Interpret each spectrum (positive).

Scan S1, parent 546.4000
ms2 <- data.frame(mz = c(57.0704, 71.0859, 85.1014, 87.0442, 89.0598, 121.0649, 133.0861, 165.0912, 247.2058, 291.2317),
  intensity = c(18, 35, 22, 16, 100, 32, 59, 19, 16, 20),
  label = c("C4H9+", "C5H11+", "C6H13+", "C4H7O2+", NA, "C8H9O+", NA, "C10H13O2+", "C17H27O+", "C19H31O2+"))
Assignment: [M+NH4]+ of C29H52O8; a weak lead is CCCCCCCCCc1ccc(OCCOCCOCCOCCOCCOCCOCCO)cc1 or something close to it. Class: Benzene and substituted derivatives. Estimated probability 0.52. RT = 268 s.
Possible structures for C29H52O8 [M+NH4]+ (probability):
- CCCCCCCCCc1ccc(OCCOCCOCCOCCOCCOCCOCCO)cc1, p=22%
- CCCCCCC(C)(C)c1ccc(OCCOCCOCCOCCOCCOCCOCCO)cc1, p=18%
- other, p=60%

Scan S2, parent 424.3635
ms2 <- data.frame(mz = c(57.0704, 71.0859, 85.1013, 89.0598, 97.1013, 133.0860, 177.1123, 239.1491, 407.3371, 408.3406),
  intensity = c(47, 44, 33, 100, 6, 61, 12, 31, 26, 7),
  label = c("C4H9+", "C5H11+", "C6H13+", NA, "C7H13+", NA, NA, "C10H23O6+", "C22H47O6+ (loss of NH3)", NA))
Assignment: [M+NH4]+ of C22H46O6; a weak lead is Laureth-5, CCCCCCCCCCCCOCCOCCOCCOCCOCCO or something close to it. Class: Organooxygen compounds. Estimated probability 0.69. RT = 262 s.
Possible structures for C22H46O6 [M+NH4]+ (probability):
- Laureth-5, CCCCCCCCCCCCOCCOCCOCCOCCOCCO, p=69%
- CCCCCC(C)CCCCCOCCOCCOCCOCCOCCO, p=7%
- CCCCCCCCC(C)CCOCCOCCOCCOCCOCCO, p=6%
- CCCCCCC(C)CCCCOCCOCCOCCOCCOCCO, p=3%
- other, p=15%

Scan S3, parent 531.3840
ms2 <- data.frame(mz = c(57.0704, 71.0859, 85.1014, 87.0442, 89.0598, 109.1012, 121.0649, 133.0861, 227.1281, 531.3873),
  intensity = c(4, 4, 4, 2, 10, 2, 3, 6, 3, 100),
  label = c("C4H9+", "C5H11+", "C6H13+", "C4H7O2+", NA, "C8H13+", "C8H9O+", NA, "C12H19O4+", "precursor"))
Assignment: Likely formula C27H56O8 ([M+Na]+, ion C27H56NaO8+). Another ion of the same compound would help confirm this. Estimated probability 0.72. RT = 272 s

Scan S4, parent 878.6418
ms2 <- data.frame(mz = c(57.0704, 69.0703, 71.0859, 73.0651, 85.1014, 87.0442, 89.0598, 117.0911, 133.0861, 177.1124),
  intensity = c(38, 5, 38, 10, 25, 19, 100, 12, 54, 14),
  label = c("C4H9+", "C5H9+", "C5H11+", "C4H9O+", "C6H13+", "C4H7O2+", "C4H9O2+", "C6H13O2+", "C6H13O3+", "C8H17O4+"))
Assignment: [M+NH4]+ of C43H88O16; a weak lead is CCCCCCCCCCCCCOCCOCCOCCOCCOCCOCCOCCOCCOCCOCCOCCOCCOCCOCCOCCO or something close to it. Estimated probability 0.51. RT = 268 s.
Possible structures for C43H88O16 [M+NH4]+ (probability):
- CCCCCCCCCCCCCOCCOCCOCCOCCOCCOCCOCCOCCOCCOCCOCCOCCOCCOCCOCCO, p=28%
- CC(C)CCCCCCCCCCOCCOCCOCCOCCOCCOCCOCCOCCOCCOCCOCCOCCOCCOCCOCCO, p=7%
- other, p=65%

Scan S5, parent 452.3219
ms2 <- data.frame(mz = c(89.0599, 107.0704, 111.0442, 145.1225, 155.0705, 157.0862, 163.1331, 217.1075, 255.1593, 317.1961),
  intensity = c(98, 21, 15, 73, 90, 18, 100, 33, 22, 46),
  label = c("C4H9O2+", "C4H11O3+", "C6H7O2+", "C8H17O2+", "C8H11O3+", "C8H13O3+", "C8H19O3+", "C10H17O5+", NA, NA))
Assignment: Likely Bis[2-(2-butoxyethoxy)ethyl] hexandioate, CCCCOCCOCCOC(=O)CCCCC(=O)OCCOCCOCCCC (C22H42O8, [M+NH4]+). Estimated probability 0.71. RT = 250 s.
Possible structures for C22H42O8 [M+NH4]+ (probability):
- Bis[2-(2-butoxyethoxy)ethyl] hexandioate, CCCCOCCOCCOC(=O)CCCCC(=O)OCCOCCOCCCC, p=71%
- bis[2-(2-butoxyethoxy)ethyl] 2-propylpropanedioate, CCCCOCCOCCOC(=O)C(CCC)C(=O)OCCOCCOCCCC, p=3%
- other, p=26%

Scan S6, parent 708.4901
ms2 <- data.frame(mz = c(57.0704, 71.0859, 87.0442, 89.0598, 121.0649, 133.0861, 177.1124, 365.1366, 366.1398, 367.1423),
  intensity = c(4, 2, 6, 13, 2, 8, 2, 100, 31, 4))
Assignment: Composition C36H70NO12+; not identified further. RT = 251 s

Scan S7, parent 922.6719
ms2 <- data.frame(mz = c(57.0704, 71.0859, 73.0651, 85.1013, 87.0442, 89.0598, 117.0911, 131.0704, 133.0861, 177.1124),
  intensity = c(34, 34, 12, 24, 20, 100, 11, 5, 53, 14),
  label = c("C4H9+", "C5H11+", "C4H9O+", "C6H13+", "C4H7O2+", "C4H9O2+", "C6H13O2+", "C6H11O3+", "C6H13O3+", "C8H17O4+"))
Assignment: Likely formula C45H92O17 ([M+NH4]+, ion C45H96NO17+). This scan alone may not settle the call. Estimated probability 0.87. RT = 273 s.
Possible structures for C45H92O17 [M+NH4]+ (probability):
- CCCCCCCCCCCCCOCCOCCOCCOCCOCCOCCOCCOCCOCCOCCOCCOCCOCCOCCOCCOCCO, p=27%
- CC(C)CCCCCCCCCCOCCOCCOCCOCCOCCOCCOCCOCCOCCOCCOCCOCCOCCOCCOCCOCCO, p=7%
- other, p=66%

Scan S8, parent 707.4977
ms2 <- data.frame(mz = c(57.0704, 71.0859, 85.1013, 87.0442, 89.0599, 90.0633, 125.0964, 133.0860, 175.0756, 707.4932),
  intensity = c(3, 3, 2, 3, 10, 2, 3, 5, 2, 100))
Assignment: By mass alone: 89.0599 C4H9O2+, 87.0442 C4H7O2+, 85.1013 C6H13+, 71.0859 C5H11+, 57.0704 C4H9+. Often a marker: 89.0599 (polyethylene glycol unit); isomers are possible. Candidate ion formulas, none certain: C37H71O12+ (92% of fragment height). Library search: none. RT = 273 s

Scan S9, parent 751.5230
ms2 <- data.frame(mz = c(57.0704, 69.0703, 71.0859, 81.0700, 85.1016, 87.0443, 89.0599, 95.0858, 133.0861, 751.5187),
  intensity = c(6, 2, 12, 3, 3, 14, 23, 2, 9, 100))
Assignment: By mass alone: 95.0858 C7H11+, 89.0599 C4H9O2+, 87.0443 C4H7O2+, 85.1016 C6H13+, 81.0700 C6H9+, 71.0859 C5H11+, 69.0703 C5H9+, 57.0704 C4H9+. Often a marker: 89.0599 (polyethylene glycol unit); isomers are possible. Candidate ion formulas, none certain: C39H75O13+ (93% of fragment height). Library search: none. RT = 274 s

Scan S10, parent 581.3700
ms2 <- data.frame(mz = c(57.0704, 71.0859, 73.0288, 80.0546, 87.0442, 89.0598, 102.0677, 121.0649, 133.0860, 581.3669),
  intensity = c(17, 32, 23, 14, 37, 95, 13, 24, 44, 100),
  label = c("C4H9+", "C5H11+", "C3H5O2+", NA, "C4H7O2+", "C4H9O2+", NA, "C8H9O+", "C6H13O3+", "precursor"))
Assignment: Tentative composition C30H54NaO9+. Another ion of the same compound would help confirm this. Estimated probability 0.68. RT = 252 s

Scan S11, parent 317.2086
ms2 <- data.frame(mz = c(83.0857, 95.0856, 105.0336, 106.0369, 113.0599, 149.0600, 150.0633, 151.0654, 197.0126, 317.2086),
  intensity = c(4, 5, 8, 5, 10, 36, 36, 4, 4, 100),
  label = c("C6H11+", "C7H11+", "C7H5O+", NA, "C6H9O2+", "C9H9O2+", NA, NA, NA, "precursor"))
Assignment: Tentative composition C18H30NaO3+. Another ion of the same compound would help confirm this. Estimated probability 0.82. RT = 251 s

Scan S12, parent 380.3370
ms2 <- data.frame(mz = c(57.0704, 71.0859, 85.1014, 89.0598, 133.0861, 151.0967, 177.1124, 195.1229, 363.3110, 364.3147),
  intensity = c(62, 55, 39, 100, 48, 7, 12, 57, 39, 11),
  label = c("C4H9+", "C5H11+", "C6H13+", NA, NA, "C6H15O4+", NA, "C8H19O5+", "C20H43O5+ (loss of NH3)", NA))
Assignment: Likely 3,6,9,12-Tetraoxatetracosan-1-ol, CCCCCCCCCCCCOCCOCCOCCOCCO or a close isomer (C20H42O5, [M+NH4]+). Estimated probability 0.79. RT = 264 s.
Possible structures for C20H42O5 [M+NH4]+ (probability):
- 3,6,9,12-Tetraoxatetracosan-1-ol, CCCCCCCCCCCCOCCOCCOCCOCCO, p=79%
- 2-[2-[2-[2-(5-methylundecoxy)ethoxy]ethoxy]ethoxy]ethanol, CCCCCCC(C)CCCCOCCOCCOCCOCCO, p=5%
- other, p=16%

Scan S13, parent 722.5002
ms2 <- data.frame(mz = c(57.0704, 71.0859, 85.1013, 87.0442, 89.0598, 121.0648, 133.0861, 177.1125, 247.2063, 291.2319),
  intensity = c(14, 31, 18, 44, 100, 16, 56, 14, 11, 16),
  label = c("C4H9+", "C5H11+", "C6H13+", "C4H7O2+", "C4H9O2+", "C8H9O+", "C6H13O3+", "C8H17O4+", "C17H27O+", "C19H31O2+"))
Assignment: [M+NH4]+ of C37H68O12; a weak lead is CCCCCCCCCc1ccc(OCCOCCOCCOCCOCCOCCOCCOCCOCCOCCOCCO)cc1 or something close to it. Estimated probability 0.52. RT = 267 s.
Possible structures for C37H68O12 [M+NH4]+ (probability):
- CCCCCCCCCc1ccc(OCCOCCOCCOCCOCCOCCOCCOCCOCCOCCOCCO)cc1, p=37%
- CCCCCCC(C)(C)c1ccc(OCCOCCOCCOCCOCCOCCOCCOCCOCCOCCOCCO)cc1, p=11%
- CCC(C)CCC(CC)c1ccc(OCCOCCOCCOCCOCCOCCOCCOCCOCCOCCOCCO)cc1, p=6%
- other, p=46%

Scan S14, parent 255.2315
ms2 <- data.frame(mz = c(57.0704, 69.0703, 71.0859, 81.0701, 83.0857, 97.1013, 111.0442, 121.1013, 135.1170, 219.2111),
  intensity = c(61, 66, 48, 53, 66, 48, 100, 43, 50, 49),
  label = c("C4H9+", "C5H9+", "C5H11+", "C6H9+", "C6H11+", "C7H13+", NA, "C9H13+", "C10H15+", "C16H27+ (loss of 2 H2O)"))
Assignment: Composition C16H31O2+; not identified further. Class: Fatty Acyls. Estimated probability 1.00. RT = 252 s

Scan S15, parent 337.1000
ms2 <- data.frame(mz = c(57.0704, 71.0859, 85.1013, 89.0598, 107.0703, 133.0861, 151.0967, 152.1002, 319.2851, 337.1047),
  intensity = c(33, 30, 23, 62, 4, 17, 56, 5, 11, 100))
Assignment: By mass alone: 107.0703 C4H11O3+, 89.0598 C4H9O2+, 85.1013 C6H13+, 71.0859 C5H11+, 57.0704 C4H9+. Often a marker: 89.0598 (polyethylene glycol unit); isomers are possible. Formula: undetermined. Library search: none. RT = 267 s

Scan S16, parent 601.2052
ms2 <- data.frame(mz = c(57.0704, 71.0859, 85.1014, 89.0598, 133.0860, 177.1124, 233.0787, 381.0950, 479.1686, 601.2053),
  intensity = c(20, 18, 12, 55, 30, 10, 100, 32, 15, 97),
  label = c("C4H9+", "C5H11+", "C6H13+", "C4H9O2+", "C6H13O3+", "C8H17O4+", "C11H14NaO4+", NA, NA, "precursor"))
Assignment: Likely formula C32H34O10 ([M+Na]+, ion C32H34NaO10+). Another ion of the same compound would help confirm this. Estimated probability 0.76. RT = 268 s

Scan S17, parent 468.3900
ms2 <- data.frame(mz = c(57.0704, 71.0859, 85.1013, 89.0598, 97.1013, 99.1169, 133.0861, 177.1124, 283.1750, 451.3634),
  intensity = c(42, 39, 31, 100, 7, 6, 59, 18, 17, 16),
  label = c("C4H9+", "C5H11+", "C6H13+", NA, "C7H13+", "C7H15+", NA, NA, "C12H27O7+", "C24H51O7+ (loss of NH3)"))
Assignment: [M+NH4]+ of C24H50O7; a weak lead is Hexaethylene glycol monododecyl ether, CCCCCCCCCCCCOCCOCCOCCOCCOCCOCCO or something close to it. Class: Organooxygen compounds. Estimated probability 0.57. RT = 262 s.
Possible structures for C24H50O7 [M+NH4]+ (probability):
- Hexaethylene glycol monododecyl ether, CCCCCCCCCCCCOCCOCCOCCOCCOCCOCCO, p=57%
- other, p=43%

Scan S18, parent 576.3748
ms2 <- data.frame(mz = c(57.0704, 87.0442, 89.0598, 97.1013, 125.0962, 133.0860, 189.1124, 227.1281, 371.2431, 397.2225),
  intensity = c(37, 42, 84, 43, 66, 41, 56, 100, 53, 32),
  label = c("C4H9+", "C4H7O2+", "C4H9O2+", "C7H13+", NA, "C6H13O3+", "C9H17O4+", "C12H19O4+", "C20H35O6+", NA))
Assignment: Tentative composition C29H54NO10+. RT = 261 s

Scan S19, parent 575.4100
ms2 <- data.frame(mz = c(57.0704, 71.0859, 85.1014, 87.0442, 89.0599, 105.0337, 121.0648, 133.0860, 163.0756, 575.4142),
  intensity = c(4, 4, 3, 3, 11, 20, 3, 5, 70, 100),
  label = c("C4H9+", "C5H11+", "C6H13+", "C4H7O2+", "C4H9O2+", "C7H5O+", NA, "C6H13O3+", "C10H11O2+", "precursor"))
Assignment: [M+Na]+ of C29H60O9; a weak lead is CCCCCCCCCCCCCOCCOCCOCCOCCOCCOCCOCCOCCO or something close to it. Another ion of the same compound would help confirm this. Estimated probability 0.50. RT = 272 s

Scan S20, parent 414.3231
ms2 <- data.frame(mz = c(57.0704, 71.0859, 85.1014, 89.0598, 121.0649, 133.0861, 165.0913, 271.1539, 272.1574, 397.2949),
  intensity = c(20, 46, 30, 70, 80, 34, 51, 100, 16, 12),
  label = c("C4H9+", "C5H11+", "C6H13+", NA, "C8H9O+", NA, "C10H13O2+", "C14H23O5+", NA, "C23H41O5+ (loss of NH3)"))
Assignment: [M+NH4]+ of C23H40O5; a weak lead is nonoxynol 4, CCCCCCCCCc1ccc(OCCOCCOCCOCCO)cc1 or something close to it. Estimated probability 0.51. RT = 269 s.
Possible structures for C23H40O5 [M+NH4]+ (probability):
- CCCCCCC(C)(C)c1ccc(OCCOCCOCCOCCO)cc1, p=30%
- nonoxynol 4, CCCCCCCCCc1ccc(OCCOCCOCCOCCO)cc1, p=19%
- other, p=51%

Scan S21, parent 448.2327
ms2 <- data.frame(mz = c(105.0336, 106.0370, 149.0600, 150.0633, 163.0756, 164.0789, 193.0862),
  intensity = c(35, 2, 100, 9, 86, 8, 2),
  label = c("C7H5O+", NA, "C9H9O2+", NA, "C10H11O2+", NA, NA))
Assignment: Likely formula C24H30O7 ([M+NH4]+, ion C24H34NO7+). Class: Benzene and substituted derivatives. Estimated probability 0.80. RT = 252 s

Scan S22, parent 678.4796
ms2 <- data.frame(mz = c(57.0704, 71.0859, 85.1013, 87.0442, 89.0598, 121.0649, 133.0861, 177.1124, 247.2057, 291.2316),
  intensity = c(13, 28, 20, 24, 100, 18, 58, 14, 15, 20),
  label = c("C4H9+", "C5H11+", "C6H13+", "C4H7O2+", "C4H9O2+", "C8H9O+", "C6H13O3+", "C8H17O4+", "C17H27O+", "C19H31O2+"))
Assignment: [M+NH4]+ of C35H64O11; a weak lead is CCCCCCCCCc1ccc(OCCOCCOCCOCCOCCOCCOCCOCCOCCOCCO)cc1 or something close to it. Estimated probability 0.52. RT = 266 s.
Possible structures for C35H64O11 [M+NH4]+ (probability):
- CCCCCCCCCc1ccc(OCCOCCOCCOCCOCCOCCOCCOCCOCCOCCO)cc1, p=18%
- CCCCCCC(C)(C)c1ccc(OCCOCCOCCOCCOCCOCCOCCOCCOCCOCCO)cc1, p=14%
- CC(C)CC(C)CC(C)c1ccc(OCCOCCOCCOCCOCCOCCOCCOCCOCCOCCO)cc1, p=6%
- other, p=62%

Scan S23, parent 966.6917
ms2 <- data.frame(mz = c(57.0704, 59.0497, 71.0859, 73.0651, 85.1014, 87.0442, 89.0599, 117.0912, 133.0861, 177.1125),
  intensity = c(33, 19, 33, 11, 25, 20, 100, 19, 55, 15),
  label = c("C4H9+", "C3H7O+", "C5H11+", "C4H9O+", "C6H13+", "C4H7O2+", "C4H9O2+", "C6H13O2+", "C6H13O3+", "C8H17O4+"))
Assignment: [M+NH4]+ of C47H96O18; a weak lead is CCCCCCCCCCCCCOCCOCCOCCOCCOCCOCCOCCOCCOCCOCCOCCOCCOCCOCCOCCOCCOCCO or something close to it. Estimated probability 0.51. RT = 273 s.
Possible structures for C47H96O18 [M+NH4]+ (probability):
- CCCCCCCCCCCCCOCCOCCOCCOCCOCCOCCOCCOCCOCCOCCOCCOCCOCCOCCOCCOCCOCCO, p=28%
- CC(C)CCCCCCCCCCOCCOCCOCCOCCOCCOCCOCCOCCOCCOCCOCCOCCOCCOCCOCCOCCOCCO, p=15%
- other, p=57%

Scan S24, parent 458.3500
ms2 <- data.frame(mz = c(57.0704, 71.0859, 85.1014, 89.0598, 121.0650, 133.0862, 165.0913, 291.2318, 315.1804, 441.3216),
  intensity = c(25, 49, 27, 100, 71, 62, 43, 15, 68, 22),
  label = c("C4H9+", "C5H11+", "C6H13+", NA, "C8H9O+", NA, "C10H13O2+", NA, "C16H27O6+", "C25H45O6+ (loss of NH3)"))
Assignment: [M+NH4]+ of C25H44O6; a weak lead is CCCCCCCCCc1ccc(OCCOCCOCCOCCOCCO)cc1 or something close to it. Class: Benzene and substituted derivatives. Estimated probability 0.51. RT = 269 s.
Possible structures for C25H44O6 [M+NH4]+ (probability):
- CCCCCCC(C)(C)c1ccc(OCCOCCOCCOCCOCCO)cc1, p=28%
- CCCCCCCCCc1ccc(OCCOCCOCCOCCOCCO)cc1, p=14%
- other, p=58%

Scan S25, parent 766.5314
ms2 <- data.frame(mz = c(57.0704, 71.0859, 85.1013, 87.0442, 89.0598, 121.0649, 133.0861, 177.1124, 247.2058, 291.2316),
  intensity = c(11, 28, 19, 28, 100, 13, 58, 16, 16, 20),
  label = c("C4H9+", "C5H11+", "C6H13+", "C4H7O2+", "C4H9O2+", "C8H9O+", "C6H13O3+", "C8H17O4+", "C17H27O+", "C19H31O2+"))
Assignment: [M+NH4]+ of C39H72O13; a weak lead is CCCCCCCCCc1ccc(OCCOCCOCCOCCOCCOCCOCCOCCOCCOCCOCCOCCO)cc1 or something close to it. Estimated probability 0.53. RT = 264 s.
Possible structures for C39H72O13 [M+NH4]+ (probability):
- CCCCCCCCCc1ccc(OCCOCCOCCOCCOCCOCCOCCOCCOCCOCCOCCOCCO)cc1, p=34%
- CCCCCCC(C)(C)c1ccc(OCCOCCOCCOCCOCCOCCOCCOCCOCCOCCOCCOCCO)cc1, p=10%
- CCC(C)CCC(CC)c1ccc(OCCOCCOCCOCCOCCOCCOCCOCCOCCOCCOCCOCCO)cc1, p=6%
- CCCCC(CCCC)c1ccc(OCCOCCOCCOCCOCCOCCOCCOCCOCCOCCOCCOCCO)cc1, p=3%
- other, p=47%

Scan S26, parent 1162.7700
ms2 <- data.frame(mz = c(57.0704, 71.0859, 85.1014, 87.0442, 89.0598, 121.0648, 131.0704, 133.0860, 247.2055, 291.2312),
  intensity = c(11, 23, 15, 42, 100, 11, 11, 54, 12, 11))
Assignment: By mass alone: 89.0598 C4H9O2+, 87.0442 C4H7O2+, 85.1014 C6H13+, 71.0859 C5H11+, 57.0704 C4H9+. Often a marker: 89.0598 (polyethylene glycol unit); isomers are possible. Formula: undetermined. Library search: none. RT = 260 s

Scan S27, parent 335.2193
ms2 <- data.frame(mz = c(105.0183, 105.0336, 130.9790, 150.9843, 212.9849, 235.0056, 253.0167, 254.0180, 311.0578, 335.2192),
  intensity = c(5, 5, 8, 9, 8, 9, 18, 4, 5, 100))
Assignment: Likely formula C18H32O4 ([M+Na]+, ion C18H32NaO4+). RT = 251 s

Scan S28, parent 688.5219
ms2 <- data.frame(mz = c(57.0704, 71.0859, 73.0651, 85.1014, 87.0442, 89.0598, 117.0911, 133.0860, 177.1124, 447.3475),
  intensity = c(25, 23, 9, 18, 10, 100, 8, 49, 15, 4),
  label = c("C4H9+", "C5H11+", "C4H9O+", "C6H13+", "C4H7O2+", "C4H9O2+", "C6H13O2+", "C6H13O3+", "C8H17O4+", NA))
Assignment: [M+NH4]+ of C34H70O12; a weak lead is CCCCCCCCCCCCOCCOCCOCCOCCOCCOCCOCCOCCOCCOCCOCCO or something close to it. Class: Organooxygen compounds. Estimated probability 0.57. RT = 272 s.
Possible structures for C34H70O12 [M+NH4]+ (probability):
- CCCCCCCCCCCCOCCOCCOCCOCCOCCOCCOCCOCCOCCOCCOCCO, p=57%
- other, p=43%

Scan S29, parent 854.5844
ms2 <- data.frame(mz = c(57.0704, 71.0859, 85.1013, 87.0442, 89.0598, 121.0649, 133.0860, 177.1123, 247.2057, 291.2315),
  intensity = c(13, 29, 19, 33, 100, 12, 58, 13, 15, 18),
  label = c("C4H9+", "C5H11+", "C6H13+", "C4H7O2+", "C4H9O2+", "C8H9O+", "C6H13O3+", "C8H17O4+", "C17H27O+", "C19H31O2+"))
Assignment: [M+NH4]+ of C43H80O15; a weak lead is CCCCCCCCCc1ccc(OCCOCCOCCOCCOCCOCCOCCOCCOCCOCCOCCOCCOCCOCCO)cc1 or something close to it. Estimated probability 0.52. RT = 263 s.
Possible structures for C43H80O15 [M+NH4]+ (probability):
- CCCCCCCCCc1ccc(OCCOCCOCCOCCOCCOCCOCCOCCOCCOCCOCCOCCOCCOCCO)cc1, p=33%
- CCC(C)CCC(CC)c1ccc(OCCOCCOCCOCCOCCOCCOCCOCCOCCOCCOCCOCCOCCOCCO)cc1, p=6%
- CCCCCCC(C)(C)c1ccc(OCCOCCOCCOCCOCCOCCOCCOCCOCCOCCOCCOCCOCCOCCO)cc1, p=4%
- other, p=57%

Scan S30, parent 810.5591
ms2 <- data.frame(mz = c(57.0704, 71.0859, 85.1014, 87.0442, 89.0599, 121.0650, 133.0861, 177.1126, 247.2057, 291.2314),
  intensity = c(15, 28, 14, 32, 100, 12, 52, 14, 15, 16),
  label = c("C4H9+", "C5H11+", "C6H13+", "C4H7O2+", "C4H9O2+", "C8H9O+", "C6H13O3+", "C8H17O4+", "C17H27O+", "C19H31O2+"))
Assignment: [M+NH4]+ of C41H76O14; a weak lead is CCCCCCCCCc1ccc(OCCOCCOCCOCCOCCOCCOCCOCCOCCOCCOCCOCCOCCO)cc1 or something close to it. Estimated probability 0.52. RT = 264 s.
Possible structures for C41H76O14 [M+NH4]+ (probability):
- CCCCCCCCCc1ccc(OCCOCCOCCOCCOCCOCCOCCOCCOCCOCCOCCOCCOCCO)cc1, p=23%
- CCCCCCC(C)(C)c1ccc(OCCOCCOCCOCCOCCOCCOCCOCCOCCOCCOCCOCCOCCO)cc1, p=5%
- CCC(C)CCC(CC)c1ccc(OCCOCCOCCOCCOCCOCCOCCOCCOCCOCCOCCOCCOCCO)cc1, p=5%
- CCCCCC(C)(CC)c1ccc(OCCOCCOCCOCCOCCOCCOCCOCCOCCOCCOCCOCCOCCO)cc1, p=3%
- other, p=64%

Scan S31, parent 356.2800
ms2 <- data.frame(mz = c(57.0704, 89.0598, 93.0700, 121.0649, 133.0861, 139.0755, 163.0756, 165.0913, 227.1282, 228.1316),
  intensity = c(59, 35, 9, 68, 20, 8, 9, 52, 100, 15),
  label = c("C4H9+", NA, "C7H9+", "C8H9O+", NA, "C8H11O2+", "C10H11O2+", "C10H13O2+", "C12H19O4+", NA))
Assignment: Likely CC(C)(C)CC(C)(C)c1ccc(OCCOCCOCCO)cc1 (C20H34O4, [M+NH4]+). Class: Benzene and substituted derivatives. Estimated probability 0.71. RT = 252 s.
Possible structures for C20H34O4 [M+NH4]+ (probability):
- CC(C)(C)CC(C)(C)c1ccc(OCCOCCOCCO)cc1, p=71%
- other, p=29%

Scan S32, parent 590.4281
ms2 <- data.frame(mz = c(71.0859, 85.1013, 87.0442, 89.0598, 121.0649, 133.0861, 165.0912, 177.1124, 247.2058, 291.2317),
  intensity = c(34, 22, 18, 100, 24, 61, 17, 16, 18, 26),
  label = c("C5H11+", "C6H13+", "C4H7O2+", NA, "C8H9O+", NA, "C10H13O2+", NA, "C17H27O+", "C19H31O2+"))
Assignment: [M+NH4]+ of C31H56O9; a weak lead is CCCCCCCCCc1ccc(OCCOCCOCCOCCOCCOCCOCCOCCO)cc1 or something close to it. Class: Phenol ethers. Estimated probability 0.52. RT = 266 s.
Possible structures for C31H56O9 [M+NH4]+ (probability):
- CCCCCCCCCc1ccc(OCCOCCOCCOCCOCCOCCOCCOCCO)cc1, p=30%
- CCCCCCC(C)(C)c1ccc(OCCOCCOCCOCCOCCOCCOCCOCCO)cc1, p=20%
- other, p=50%

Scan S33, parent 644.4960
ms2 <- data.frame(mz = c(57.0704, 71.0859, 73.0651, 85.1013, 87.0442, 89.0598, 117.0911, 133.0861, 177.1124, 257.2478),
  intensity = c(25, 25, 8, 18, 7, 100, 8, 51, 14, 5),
  label = c("C4H9+", "C5H11+", "C4H9O+", "C6H13+", "C4H7O2+", "C4H9O2+", "C6H13O2+", "C6H13O3+", "C8H17O4+", "C16H33O2+"))
Assignment: [M+NH4]+ of C32H66O11; a weak lead is CCCCCCCCCCCCOCCOCCOCCOCCOCCOCCOCCOCCOCCOCCO or something close to it. Estimated probability 0.54. RT = 273 s.
Possible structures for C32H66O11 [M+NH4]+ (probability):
- CCCCCCCCCCCCOCCOCCOCCOCCOCCOCCOCCOCCOCCOCCO, p=54%
- other, p=46%

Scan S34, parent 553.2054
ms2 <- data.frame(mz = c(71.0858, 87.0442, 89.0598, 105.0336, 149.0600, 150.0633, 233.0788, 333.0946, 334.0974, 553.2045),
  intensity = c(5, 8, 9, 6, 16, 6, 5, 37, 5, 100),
  label = c("C5H11+", "C4H7O2+", "C4H9O2+", "C7H5O+", "C9H9O2+", NA, "C11H14NaO4+", "C15H18NaO7+", NA, "precursor"))
Assignment: Likely formula C28H34O10 ([M+Na]+, ion C28H34NaO10+). Estimated probability 0.72. RT = 250 s

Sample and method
Organism or sample type: Homo sapiens
Mass spectrometer: Q Exactive
Material: arm skin swab
Extract: ethanol-water (9:1)
Time: day 3
Method: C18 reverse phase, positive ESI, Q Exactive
Tags: SEED, untargeted metabolomics, fecal
